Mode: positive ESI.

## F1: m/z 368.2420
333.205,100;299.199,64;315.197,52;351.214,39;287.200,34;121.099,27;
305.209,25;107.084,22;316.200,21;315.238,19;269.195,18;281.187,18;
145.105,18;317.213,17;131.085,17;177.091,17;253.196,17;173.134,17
Tentative composition C20H34NO5+. tR 2.6 min.
Peaks:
  107.084: C8H11+
  131.085: C10H11+
  173.134: C13H17+
  177.091: C11H13O2+
  253.196: C19H25+
  287.200: C19H27O2+
  305.209: C19H29O3+
  315.197: C20H27O3+
  333.205: C20H29O4+
  351.214: C20H31O5+

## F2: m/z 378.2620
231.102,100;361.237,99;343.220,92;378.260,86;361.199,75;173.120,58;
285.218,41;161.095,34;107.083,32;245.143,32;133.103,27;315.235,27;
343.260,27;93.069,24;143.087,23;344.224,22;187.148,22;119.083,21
Tentative composition C22H36NO4+. tR 2.6 min.

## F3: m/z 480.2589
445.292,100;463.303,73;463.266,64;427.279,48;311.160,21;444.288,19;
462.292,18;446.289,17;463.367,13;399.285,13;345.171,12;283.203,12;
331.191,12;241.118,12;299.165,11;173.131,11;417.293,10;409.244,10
Composition C25H38NO8+; not identified further. A better scan would help confirm this. Much of the strong signal is not assigned to this ion. tR 2.6 min.

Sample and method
Source given for the study: eudicotyledons
MS platform: Maxis II q-TOF
Study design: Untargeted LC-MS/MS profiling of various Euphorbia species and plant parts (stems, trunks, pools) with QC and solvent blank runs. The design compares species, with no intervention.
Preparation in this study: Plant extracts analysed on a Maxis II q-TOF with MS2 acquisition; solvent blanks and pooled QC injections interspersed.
Project: Various plant parts
